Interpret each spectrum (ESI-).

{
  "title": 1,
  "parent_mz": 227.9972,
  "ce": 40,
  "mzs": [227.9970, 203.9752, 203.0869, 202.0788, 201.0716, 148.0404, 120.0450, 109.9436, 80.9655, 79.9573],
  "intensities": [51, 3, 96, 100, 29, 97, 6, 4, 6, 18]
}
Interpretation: Ion C8H6NO5S-, likely [M-H]- of C8H7NO5S; structure open. Much of the strong signal is not assigned to this ion. tR 66 s.

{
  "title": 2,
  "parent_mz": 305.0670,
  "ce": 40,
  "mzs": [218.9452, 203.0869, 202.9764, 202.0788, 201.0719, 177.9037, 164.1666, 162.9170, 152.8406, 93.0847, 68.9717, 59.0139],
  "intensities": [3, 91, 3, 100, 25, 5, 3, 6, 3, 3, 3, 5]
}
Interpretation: Ranked ion formulas (unconfirmed): C16H17O2S2- (52% of fragment height); C16H12ClF2N2- (47% of fragment height). The first would be C16H18O2S2 as [M-H]-. The spectrum may be mixed. tR 66 s.

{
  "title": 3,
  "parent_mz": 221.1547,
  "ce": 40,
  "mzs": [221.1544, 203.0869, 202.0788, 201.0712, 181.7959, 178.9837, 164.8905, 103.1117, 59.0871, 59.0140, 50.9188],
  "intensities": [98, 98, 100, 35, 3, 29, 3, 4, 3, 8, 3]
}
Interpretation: Ion formula probably C14H21O2-. Much of the strong signal is not assigned to this ion. tR 60 s.

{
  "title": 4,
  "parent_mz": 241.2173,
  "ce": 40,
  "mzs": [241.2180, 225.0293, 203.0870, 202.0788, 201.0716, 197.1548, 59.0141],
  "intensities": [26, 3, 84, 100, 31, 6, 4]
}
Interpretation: Ion formula C15H29O2-; adduct and structure open. Much of the strong signal is not assigned to this ion. The spectrum may be mixed. tR 69 s.

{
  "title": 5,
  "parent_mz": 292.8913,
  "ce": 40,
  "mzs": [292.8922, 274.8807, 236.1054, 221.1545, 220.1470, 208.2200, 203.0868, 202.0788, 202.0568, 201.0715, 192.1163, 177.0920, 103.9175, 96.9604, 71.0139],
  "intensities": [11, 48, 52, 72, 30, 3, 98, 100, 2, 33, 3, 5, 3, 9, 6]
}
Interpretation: Neutral losses: H2O to 274.8807. Low-mass fragments fit 71.0139 C3H3O2-. The spectrum may be mixed. tR 61 s.

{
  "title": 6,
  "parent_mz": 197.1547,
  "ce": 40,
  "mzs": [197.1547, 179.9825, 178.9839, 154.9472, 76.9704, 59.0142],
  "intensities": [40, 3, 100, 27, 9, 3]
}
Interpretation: Ion formula probably C12H21O2-. Much of the strong signal is not assigned to this ion. The spectrum may be mixed. tR 62 s.

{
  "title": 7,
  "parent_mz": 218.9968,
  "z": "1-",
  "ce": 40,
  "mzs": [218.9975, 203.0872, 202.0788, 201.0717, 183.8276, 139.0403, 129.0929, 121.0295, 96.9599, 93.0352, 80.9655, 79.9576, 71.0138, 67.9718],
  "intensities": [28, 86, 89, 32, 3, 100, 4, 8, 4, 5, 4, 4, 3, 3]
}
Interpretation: Neutral losses: SO3 to 139.0403. Low-mass fragments fit 139.0403 C7H7O3-. tR 66 s.

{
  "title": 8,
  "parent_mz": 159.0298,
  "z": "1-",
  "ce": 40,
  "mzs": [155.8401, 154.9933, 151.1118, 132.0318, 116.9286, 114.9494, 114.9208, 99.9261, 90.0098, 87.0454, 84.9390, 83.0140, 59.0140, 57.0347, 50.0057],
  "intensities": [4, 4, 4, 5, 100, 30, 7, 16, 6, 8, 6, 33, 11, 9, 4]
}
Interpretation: Ion formula C6H7O5-; adduct and structure open. Much of the strong signal is not assigned to this ion. The spectrum may be mixed. tR 61 s.

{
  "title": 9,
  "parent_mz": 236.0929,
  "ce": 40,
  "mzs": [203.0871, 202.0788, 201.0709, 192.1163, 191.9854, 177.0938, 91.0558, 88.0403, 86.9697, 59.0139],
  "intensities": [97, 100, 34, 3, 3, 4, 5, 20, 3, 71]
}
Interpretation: Low-mass fragments fit 88.0403 C3H6NO2-, 59.0139 C2H3O2-. The spectrum may be mixed. tR 69 s.

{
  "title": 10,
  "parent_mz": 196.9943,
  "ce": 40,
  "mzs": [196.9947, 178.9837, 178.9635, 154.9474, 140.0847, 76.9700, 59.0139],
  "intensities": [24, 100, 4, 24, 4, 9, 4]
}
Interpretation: Likely inorganic or metal-containing ion. This scan alone may not settle the call. Estimated probability 0.78. tR 61 s.

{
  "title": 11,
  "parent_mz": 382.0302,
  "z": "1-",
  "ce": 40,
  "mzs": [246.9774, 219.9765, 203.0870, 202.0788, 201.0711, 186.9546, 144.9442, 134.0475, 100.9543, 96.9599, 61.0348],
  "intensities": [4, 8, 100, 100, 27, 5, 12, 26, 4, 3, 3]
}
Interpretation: Likely copper adduct ion: CuC11H20O9Na-. Estimated probability 0.60. tR 67 s.

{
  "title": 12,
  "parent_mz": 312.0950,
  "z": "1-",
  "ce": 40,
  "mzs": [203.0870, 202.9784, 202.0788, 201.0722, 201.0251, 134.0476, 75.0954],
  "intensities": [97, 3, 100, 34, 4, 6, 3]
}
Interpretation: Ranked ion formulas (unconfirmed): C17H12F2N3O- (77% of fragment height). tR 68 s.

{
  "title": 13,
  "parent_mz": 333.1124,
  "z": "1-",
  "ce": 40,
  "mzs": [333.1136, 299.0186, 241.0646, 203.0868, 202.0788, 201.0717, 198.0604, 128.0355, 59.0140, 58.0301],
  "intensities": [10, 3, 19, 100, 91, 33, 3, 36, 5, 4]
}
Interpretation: Low-mass fragments fit 128.0355 C5H6NO3-, 59.0140 C2H3O2-. tR 61 s.

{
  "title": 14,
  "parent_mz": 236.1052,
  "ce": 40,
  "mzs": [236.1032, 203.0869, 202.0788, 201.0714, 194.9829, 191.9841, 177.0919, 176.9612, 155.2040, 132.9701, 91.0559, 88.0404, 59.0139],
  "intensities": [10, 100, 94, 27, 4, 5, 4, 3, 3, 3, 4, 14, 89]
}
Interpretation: Low-mass fragments fit 88.0404 C3H6NO2-, 59.0139 C2H3O2-. The spectrum may be mixed. tR 70 s.

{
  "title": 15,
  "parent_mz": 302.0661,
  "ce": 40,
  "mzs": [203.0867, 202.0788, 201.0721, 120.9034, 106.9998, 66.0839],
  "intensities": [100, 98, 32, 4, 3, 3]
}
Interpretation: Ranked ion formulas (unconfirmed): C16H13FNO2S- (82% of fragment height). tR 64 s.

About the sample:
Mass spectrometer: Thermo Orbitrap Exploris 120
Run type: pooled QC
Sample: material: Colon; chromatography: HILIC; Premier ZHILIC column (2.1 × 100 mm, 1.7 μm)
Dataset: In Vivo Metabolic Flux Analysis of Glycolysis and the Pentose Phosphate Pathway Using U-¹³C-Glucose Stable Isotope Tracing
